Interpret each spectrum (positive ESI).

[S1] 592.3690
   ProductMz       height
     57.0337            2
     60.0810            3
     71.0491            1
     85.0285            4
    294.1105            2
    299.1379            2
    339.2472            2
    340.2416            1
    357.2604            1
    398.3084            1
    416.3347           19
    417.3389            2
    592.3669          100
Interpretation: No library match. No formula scored well. Losses from the precursor: C6H8O6 to 416.3347. Low-mass fragments fit 85.0285 C4H5O2+, 71.0491 C4H7O+, 60.0810 C3H10N+, 57.0337 C3H5O+.

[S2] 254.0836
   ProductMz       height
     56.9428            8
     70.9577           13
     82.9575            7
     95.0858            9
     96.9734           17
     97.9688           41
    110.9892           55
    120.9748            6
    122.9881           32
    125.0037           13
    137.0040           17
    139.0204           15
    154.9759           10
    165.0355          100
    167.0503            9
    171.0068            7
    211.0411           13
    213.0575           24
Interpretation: Reads as iron adduct ion (FeC11H20NO2+).

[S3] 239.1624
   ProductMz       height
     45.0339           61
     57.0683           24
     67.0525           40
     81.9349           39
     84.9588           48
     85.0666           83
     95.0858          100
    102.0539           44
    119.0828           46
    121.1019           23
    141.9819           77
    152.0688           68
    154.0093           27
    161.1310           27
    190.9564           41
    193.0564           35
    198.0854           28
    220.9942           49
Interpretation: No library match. No formula scored well. Low-mass fragments fit 95.0858 C7H11+, 45.0339 C2H5O+.

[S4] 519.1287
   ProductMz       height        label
    483.1034            5
    501.1164           90 C28H21O9+ loss of H2O
    502.1196           12
    519.1269          100 C28H23O10+ precursor
Interpretation: Tentative composition C28H23O10+.

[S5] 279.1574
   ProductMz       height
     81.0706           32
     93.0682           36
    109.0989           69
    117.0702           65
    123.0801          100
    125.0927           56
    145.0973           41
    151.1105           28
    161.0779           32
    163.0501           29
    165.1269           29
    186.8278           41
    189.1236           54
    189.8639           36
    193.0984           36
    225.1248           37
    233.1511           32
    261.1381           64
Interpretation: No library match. No formula scored well. Losses from the precursor: CH2O2 to 233.1511, 3 H2O to 225.1248. Low-mass fragments fit 123.0801 C8H11O+.

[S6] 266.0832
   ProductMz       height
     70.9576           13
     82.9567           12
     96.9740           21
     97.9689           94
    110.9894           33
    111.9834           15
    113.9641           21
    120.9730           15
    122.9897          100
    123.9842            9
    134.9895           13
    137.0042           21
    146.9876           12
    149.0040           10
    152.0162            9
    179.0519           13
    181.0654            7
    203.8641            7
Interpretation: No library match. No formula scored well.

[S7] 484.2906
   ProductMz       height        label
    141.0185           12    C6H5O4+
    159.0282            5    C6H7O5+
    255.2088          100
    256.2128            7
    273.2199           96   C19H29O+
    274.2235            7
    291.2298           17 C19H31O2+ loss of C6H11NO6
    309.2013            6
    431.2390            8
    484.2864            4 C25H42NO8+ precursor
Interpretation: Ion formula C25H42NO8+; adduct and structure open. Likely class: Steroids and steroid derivatives. This ion alone may not settle the call.

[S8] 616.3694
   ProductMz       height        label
     60.0807            4    C3H10N+
     71.0476            1
     81.0689            1      C6H9+
     85.0284            3    C4H5O2+
     95.0833            1
    109.1005            3     C8H13+
    166.0850            1  C9H12NO2+
    229.1404            1
    284.1119            1 C13H18NO6+
    299.1396            4
    333.2208            1   C24H29O+
    440.1379            1
    440.3367           20 C25H46NO5+ loss of C6H8O6
    441.3411            3
    469.2807            1
    595.9651            1
    598.2363            1
    616.3671          100 C31H54NO11+ precursor
Interpretation: Tentative composition C31H54NO11+.

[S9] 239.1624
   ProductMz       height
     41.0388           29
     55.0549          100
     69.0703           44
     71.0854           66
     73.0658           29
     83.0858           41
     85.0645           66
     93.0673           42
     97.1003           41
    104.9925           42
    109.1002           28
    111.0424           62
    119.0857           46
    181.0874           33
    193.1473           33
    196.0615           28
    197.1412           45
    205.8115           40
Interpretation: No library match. No formula scored well. Low-mass fragments fit 119.0857 C9H11+, 109.1002 C8H13+, 97.1003 C7H13+, 85.0645 C5H9O+, 83.0858 C6H11+, 71.0854 C5H11+, 69.0703 C5H9+, 55.0549 C4H7+, 41.0388 C3H5+.

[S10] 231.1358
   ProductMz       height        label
     43.0177           21 C2H3O+ loss of C11H17NaO
     81.0702           32 C6H9+ loss of C7H11NaO2
     84.9595           45
     93.0691           62 C7H9+ loss of C6H11NaO2
     95.0855           34 C7H11+ loss of C6H9NaO2
    107.0861           40 C8H11+ loss of C5H9NaO2
    112.8981           21
    121.0642          100 C8H9O+ loss of C5H11NaO
    135.0777           27 C7H12NaO+ loss of C6H8O
    147.0792           31 C10H11O+ loss of C3H9NaO
    149.0579           20 C7H10NaO2+ loss of C6H10
    149.0941           41 C8H14NaO+ loss of C5H6O
    156.8879           42
    157.0990           23
    175.0730           67 C9H12NaO2+ loss of C4H8
    185.0959           21
    198.1030           19
    231.1359           34 C13H20NaO2+ precursor
Interpretation: Tentative composition C13H20NaO2+.

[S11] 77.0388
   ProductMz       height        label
     46.9880           44
     48.9743            8
     49.0073            5 C4H+ loss of C2H4
     50.0155            7
     51.0235          100 C4H3+ loss of C2H2
     58.9942            8
     77.0387           17 C6H5+ precursor
Interpretation: Tentative composition C6H5+.

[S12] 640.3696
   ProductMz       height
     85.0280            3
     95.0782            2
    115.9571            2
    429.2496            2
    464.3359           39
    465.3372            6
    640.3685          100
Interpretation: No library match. No formula scored well. Losses from the precursor: C6H8O6 to 464.3359. Low-mass fragments fit 85.0280 C4H5O2+.

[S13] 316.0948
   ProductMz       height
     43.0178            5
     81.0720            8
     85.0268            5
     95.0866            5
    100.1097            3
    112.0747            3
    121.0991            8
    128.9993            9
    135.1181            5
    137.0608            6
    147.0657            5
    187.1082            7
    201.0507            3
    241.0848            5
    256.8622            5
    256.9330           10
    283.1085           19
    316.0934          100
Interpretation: Ion formula C18H15NNaO3+; adduct and structure open. This ion alone may not settle the call.

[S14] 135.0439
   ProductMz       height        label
     51.0228           12 C4H3+ loss of C4H4O2
     77.0375          100 C6H5+ loss of C2H2O2
     79.0532           25 C6H7+ loss of C2O2
     91.0527            9
    105.0326           27 C7H5O+ loss of CH2O
    115.0530            4
    135.0425           56 C8H7O2+ precursor
Interpretation: Tentative composition C8H7O2+. The call may need more than this one scan.
Possible structures for C8H8O3 [M+H-H2O]+ (probability): 25% Piperonyl alcohol, OCc1ccc2c(c1)OCO2 | 8% 1,3-benzodioxol-4-ylmethanol, OCc1cccc2c1OCO2 | 5% Vanillin, COc1cc(C=O)ccc1O | 62% not listed

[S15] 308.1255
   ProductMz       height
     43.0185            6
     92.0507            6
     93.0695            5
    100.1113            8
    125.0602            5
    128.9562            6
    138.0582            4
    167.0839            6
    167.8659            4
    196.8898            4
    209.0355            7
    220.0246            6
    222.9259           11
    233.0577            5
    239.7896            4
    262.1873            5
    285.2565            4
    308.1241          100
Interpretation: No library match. No formula scored well. Low-mass fragments fit 125.0602 C7H9O2+, 100.1113 C6H14N+, 93.0695 C7H9+, 43.0185 C2H3O+.

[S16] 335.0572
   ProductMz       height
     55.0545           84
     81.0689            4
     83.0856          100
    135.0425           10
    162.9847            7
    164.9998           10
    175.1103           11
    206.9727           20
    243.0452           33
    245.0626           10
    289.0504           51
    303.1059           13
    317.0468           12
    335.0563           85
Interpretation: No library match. Ranked ion formulas (unconfirmed): C11H16ClN4O4S+ (score 0.08, explains 90%). Losses from the precursor: H2O to 317.0468, CH2O2 to 289.0504. Low-mass fragments fit 83.0856 C6H11+, 55.0545 C4H7+.

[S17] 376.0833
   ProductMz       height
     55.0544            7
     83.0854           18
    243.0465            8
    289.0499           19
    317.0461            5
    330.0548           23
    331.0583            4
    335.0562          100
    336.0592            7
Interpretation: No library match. No formula scored well. Low-mass fragments fit 83.0854 C6H11+, 55.0544 C4H7+.

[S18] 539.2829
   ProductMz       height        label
    363.2489          100 C20H36NaO4+ loss of C6H8O6
    364.2542           12
    539.2810           57 C26H44NaO10+ precursor
Interpretation: Tentative composition C26H44NaO10+.

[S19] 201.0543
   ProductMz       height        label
     67.9356            5
    108.0449            7
    115.0540          100 C9H7+ loss of C3H2O3
    143.0487           45 C10H7O+ loss of C2H2O2
    171.0447           11
    173.0597            6 C11H9O2+ loss of CO
    201.0531           35 C12H9O3+ precursor
Interpretation: Tentative composition C12H9O3+. The call may need more than this one scan.
Possible structures for C12H10O4 [M+H-H2O]+ (probability): 30% Piperic Acid, O=C(O)C=CC=Cc1ccc2c(c1)OCO2 | 70% not listed

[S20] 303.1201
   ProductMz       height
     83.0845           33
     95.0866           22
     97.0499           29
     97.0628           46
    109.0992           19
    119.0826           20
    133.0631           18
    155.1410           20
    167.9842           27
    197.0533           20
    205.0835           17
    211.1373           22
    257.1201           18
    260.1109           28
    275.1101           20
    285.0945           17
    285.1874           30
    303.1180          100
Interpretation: Ion formula C15H20NaO5+; adduct and structure open.

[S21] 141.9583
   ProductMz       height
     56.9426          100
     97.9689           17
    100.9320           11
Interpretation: Reads as inorganic or metal-containing ion.

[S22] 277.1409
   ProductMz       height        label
     55.0541          100      C4H7+
     57.0692           33      C4H9+
     69.0701           66      C5H9+
     71.0857           39     C5H11+
     83.0856           55 C6H11+ loss of C8H11NaO4
     91.0535           56 C7H7+ loss of C7H15NaO4
     95.0832           66
    105.0703           38 C8H9+ loss of C6H13NaO4
    109.1010           79 C8H13+ loss of C6H9NaO4
    119.0826           35
    121.1002           42 C9H13+ loss of C5H9NaO4
    135.1163           37 C10H15+ loss of C4H7NaO4
    143.1062           96 C8H15O2+ loss of C6H7NaO2
    147.0825           55
    172.8630           62
    198.8903           62
    199.1110           39 C14H15O+ loss of H7NaO3
    277.1413           55 C14H22NaO4+ precursor
Interpretation: Tentative composition C14H22NaO4+.

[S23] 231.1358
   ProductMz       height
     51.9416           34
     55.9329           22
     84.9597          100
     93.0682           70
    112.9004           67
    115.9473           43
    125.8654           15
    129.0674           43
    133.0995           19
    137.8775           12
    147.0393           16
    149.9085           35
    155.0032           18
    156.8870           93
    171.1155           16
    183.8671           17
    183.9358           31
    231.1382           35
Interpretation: Tentative composition C13H20NaO2+. This ion alone may not settle the call. Much of the strong signal is not assigned to this ion.

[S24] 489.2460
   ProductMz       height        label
    162.9999            8  C6H4NaO4+
    181.0096            7  C6H6NaO5+
    199.0201          100  C6H8NaO6+
    313.2129           93 C19H30NaO2+ loss of C6H8O6
    314.2155            4
    489.2448           80 C25H38NaO8+ precursor
Interpretation: Likely Androsterone glucuronide, CC12CCC3C(CCC4CC(OC5OC(C(=O)O)C(O)C(O)C5O)CCC43C)C1CCC2=O or a close isomer (C25H38O8, [M+Na]+). Likely class: Steroids and steroid derivatives.
Possible structures for C25H38O8 [M+Na]+ (probability): 89% Androsterone glucuronide, CC12CCC3C(CCC4CC(OC5OC(C(=O)O)C(O)C(O)C5O)CCC43C)C1CCC2=O | 5% 5alpha-dihydrotestosterone 17-O-(beta-glucuronate), CC12CCC(=O)CC1CCC1C2CCC2(C)C(OC3OC(C(=O)O)C(O)C(O)C3O)CCC12 | 6% not listed

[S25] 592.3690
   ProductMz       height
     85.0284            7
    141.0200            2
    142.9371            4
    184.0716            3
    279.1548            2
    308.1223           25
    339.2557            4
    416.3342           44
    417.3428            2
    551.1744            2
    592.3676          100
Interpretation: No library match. No formula scored well. Losses from the precursor: C6H8O6 to 416.3342. Low-mass fragments fit 85.0284 C4H5O2+.

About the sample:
Organism or sample type: Homo sapiens
Mass spectrometer: 6545 Q-TOF LC/MS
Title: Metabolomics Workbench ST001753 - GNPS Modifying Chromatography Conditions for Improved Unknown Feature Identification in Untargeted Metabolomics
